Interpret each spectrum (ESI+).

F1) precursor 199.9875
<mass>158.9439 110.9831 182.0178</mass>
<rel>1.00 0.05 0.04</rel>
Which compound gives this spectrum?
Likely inorganic or metal-containing ion. A better scan would help confirm this. tR 37.1 min. CE 35.

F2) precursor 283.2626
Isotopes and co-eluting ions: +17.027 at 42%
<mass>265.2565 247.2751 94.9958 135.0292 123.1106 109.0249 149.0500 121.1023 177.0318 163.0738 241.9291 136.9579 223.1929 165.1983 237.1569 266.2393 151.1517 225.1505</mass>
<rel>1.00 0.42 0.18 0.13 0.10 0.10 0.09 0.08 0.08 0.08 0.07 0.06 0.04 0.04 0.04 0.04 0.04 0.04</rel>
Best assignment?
Best ion formula, uncertain: C18H35O2+. Some main peaks are unassigned, so the spectrum may be mixed. tR 40.6 min. CE 35.

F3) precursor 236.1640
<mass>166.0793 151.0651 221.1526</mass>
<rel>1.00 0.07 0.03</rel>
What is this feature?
Best ion formula, uncertain: C14H22NO2+. Some main peaks are unassigned, so the spectrum may be mixed. tR 38.1 min. CE 35.

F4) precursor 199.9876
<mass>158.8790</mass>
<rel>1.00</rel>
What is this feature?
Likely inorganic or metal-containing ion. tR 39.2 min. CE 35.

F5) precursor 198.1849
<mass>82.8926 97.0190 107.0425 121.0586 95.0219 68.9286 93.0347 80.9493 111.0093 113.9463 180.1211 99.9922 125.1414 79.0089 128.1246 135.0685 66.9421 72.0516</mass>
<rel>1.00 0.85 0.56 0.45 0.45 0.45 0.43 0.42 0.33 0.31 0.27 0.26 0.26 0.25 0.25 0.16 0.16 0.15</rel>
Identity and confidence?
Best ion formula, uncertain: C12H24NO+. Some main peaks are unassigned, so the spectrum may be mixed. The spectrum may be mixed. tR 36.9 min. CE 35.

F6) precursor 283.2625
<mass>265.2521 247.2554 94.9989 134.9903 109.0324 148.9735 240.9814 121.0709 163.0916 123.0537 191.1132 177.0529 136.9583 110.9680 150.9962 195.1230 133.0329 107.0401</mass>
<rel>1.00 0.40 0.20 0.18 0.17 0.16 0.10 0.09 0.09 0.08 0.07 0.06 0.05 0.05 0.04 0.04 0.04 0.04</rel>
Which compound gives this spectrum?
C18H35O2+; most likely C18H34O2 as [M+H]+. No structure assigned. Some main peaks are unassigned, so the spectrum may be mixed. tR 37.1 min. CE 35.

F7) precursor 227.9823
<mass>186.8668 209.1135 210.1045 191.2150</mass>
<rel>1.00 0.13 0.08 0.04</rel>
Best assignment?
Likely inorganic or metal-containing ion. A better scan would help confirm this. tR 37.4 min. CE 35.

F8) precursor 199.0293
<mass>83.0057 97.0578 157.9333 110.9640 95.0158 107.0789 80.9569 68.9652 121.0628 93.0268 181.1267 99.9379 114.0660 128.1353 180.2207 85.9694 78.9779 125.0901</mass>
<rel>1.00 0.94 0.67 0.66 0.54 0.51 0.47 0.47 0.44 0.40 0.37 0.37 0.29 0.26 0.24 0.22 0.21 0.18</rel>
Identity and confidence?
Unknown. tR 39.6 min. CE 35.

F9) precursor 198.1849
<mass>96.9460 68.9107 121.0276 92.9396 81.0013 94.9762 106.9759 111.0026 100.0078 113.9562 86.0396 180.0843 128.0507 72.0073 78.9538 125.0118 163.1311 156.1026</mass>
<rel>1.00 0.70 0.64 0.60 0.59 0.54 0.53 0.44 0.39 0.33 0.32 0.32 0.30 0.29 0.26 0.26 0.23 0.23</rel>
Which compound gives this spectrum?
Best ion formula, uncertain: C12H24NO+. Some main peaks are unassigned, so the spectrum may be mixed. tR 40.2 min. CE 35.

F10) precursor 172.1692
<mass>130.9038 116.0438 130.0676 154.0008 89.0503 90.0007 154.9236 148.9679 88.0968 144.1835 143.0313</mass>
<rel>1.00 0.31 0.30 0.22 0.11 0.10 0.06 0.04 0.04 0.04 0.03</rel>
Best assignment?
Best ion formula, uncertain: C10H22NO+. Some main peaks are unassigned, so the spectrum may be mixed. tR 40.2 min. CE 35.

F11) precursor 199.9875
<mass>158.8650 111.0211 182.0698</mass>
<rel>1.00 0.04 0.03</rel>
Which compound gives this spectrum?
Likely inorganic or metal-containing ion. A better scan would help confirm this. The spectrum may be mixed. tR 38.4 min. CE 35.

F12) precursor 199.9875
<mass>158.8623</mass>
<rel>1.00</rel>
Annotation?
Likely inorganic or metal-containing ion. A better scan would help confirm this. tR 39.6 min. CE 35.

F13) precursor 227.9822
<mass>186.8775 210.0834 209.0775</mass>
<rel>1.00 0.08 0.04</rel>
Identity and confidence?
Likely inorganic or metal-containing ion. A better scan would help confirm this. tR 38.7 min. CE 35.

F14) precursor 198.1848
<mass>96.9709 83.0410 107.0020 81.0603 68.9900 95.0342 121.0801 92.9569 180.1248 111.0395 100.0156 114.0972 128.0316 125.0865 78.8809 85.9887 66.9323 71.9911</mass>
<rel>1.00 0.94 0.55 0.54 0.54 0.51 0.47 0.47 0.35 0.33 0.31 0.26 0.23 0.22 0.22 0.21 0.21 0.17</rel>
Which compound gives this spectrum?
Best ion formula, uncertain: C12H24NO+. A better scan would help confirm this. Some main peaks are unassigned, so the spectrum may be mixed. The spectrum may be mixed. tR 39.7 min. CE 35.

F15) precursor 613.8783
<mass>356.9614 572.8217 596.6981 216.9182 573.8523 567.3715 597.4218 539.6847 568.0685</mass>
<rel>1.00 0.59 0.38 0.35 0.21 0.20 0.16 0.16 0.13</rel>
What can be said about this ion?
Likely inorganic or metal-containing ion. The spectrum may be mixed. tR 37.3 min. CE 35.

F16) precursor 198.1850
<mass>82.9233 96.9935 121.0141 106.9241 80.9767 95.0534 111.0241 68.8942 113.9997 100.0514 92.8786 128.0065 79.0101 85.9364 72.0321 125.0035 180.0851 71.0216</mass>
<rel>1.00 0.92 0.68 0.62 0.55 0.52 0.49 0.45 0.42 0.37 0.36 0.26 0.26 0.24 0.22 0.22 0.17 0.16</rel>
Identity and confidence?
Best ion formula, uncertain: C12H24NO+. Some main peaks are unassigned, so the spectrum may be mixed. tR 38.1 min. CE 35.

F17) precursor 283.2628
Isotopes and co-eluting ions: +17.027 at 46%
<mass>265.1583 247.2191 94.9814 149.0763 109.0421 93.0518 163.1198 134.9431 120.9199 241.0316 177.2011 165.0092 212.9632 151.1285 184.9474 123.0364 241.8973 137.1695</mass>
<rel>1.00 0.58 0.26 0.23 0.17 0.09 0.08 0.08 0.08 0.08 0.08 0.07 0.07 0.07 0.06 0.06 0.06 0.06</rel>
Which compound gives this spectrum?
Best ion formula, uncertain: C18H35O2+. A better scan would help confirm this. Some main peaks are unassigned, so the spectrum may be mixed. tR 38.0 min. CE 35.

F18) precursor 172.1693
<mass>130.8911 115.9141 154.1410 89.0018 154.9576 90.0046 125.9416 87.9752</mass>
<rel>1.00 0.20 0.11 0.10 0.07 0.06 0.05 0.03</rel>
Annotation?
Best ion formula, uncertain: C10H22NO+. A better scan would help confirm this. Some main peaks are unassigned, so the spectrum may be mixed. The spectrum may be mixed. tR 40.5 min. CE 35.

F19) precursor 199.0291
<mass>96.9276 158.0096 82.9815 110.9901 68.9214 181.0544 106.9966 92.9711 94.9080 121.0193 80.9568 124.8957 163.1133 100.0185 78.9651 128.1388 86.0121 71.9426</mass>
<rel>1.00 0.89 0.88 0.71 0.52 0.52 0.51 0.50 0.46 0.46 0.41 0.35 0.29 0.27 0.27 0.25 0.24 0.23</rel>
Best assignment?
No confident match or formula. tR 37.0 min. CE 35.

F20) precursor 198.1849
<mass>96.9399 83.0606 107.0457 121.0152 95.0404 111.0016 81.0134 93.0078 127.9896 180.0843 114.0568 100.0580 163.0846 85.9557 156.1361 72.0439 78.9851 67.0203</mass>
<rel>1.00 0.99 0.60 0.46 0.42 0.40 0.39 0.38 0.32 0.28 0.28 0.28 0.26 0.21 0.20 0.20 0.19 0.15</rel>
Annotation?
Unknown. tR 37.2 min. CE 35.

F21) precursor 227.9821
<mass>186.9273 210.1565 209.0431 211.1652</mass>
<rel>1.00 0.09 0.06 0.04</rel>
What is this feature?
Likely inorganic or metal-containing ion. A better scan would help confirm this. The spectrum may be mixed. tR 37.0 min. CE 35.

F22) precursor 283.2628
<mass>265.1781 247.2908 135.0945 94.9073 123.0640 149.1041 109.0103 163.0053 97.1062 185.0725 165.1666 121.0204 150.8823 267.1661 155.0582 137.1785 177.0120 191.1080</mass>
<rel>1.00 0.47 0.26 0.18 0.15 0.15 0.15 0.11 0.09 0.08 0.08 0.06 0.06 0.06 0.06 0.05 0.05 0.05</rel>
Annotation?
Best ion formula, uncertain: C18H35O2+. Some main peaks are unassigned, so the spectrum may be mixed. tR 36.7 min. CE 35.

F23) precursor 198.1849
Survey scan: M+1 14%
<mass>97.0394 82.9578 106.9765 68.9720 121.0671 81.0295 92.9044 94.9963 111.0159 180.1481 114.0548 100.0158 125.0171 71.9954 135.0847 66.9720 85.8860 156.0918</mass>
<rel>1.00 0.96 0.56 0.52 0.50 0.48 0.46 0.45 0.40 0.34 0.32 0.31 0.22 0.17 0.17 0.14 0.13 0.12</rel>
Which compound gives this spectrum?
Best ion formula, uncertain: C12H24NO+. Some main peaks are unassigned, so the spectrum may be mixed. tR 38.9 min. CE 35.

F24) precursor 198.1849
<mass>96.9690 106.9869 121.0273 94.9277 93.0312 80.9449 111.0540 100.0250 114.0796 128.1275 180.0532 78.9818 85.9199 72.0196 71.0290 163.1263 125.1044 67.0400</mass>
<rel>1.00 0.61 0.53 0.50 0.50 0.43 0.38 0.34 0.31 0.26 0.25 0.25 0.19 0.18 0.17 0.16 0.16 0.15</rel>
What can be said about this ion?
Best ion formula, uncertain: C12H24NO+. Some main peaks are unassigned, so the spectrum may be mixed. tR 38.5 min. CE 35.

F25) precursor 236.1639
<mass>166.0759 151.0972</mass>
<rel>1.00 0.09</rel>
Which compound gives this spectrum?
Best ion formula, uncertain: C14H22NO2+. Some main peaks are unassigned, so the spectrum may be mixed. tR 37.6 min. CE 35.

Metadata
Mass spectrometer: LTQ-FT (Thermo Fisher Scientific)
Sample: blank injection
Project: LC-MS analysis of parsley
Repository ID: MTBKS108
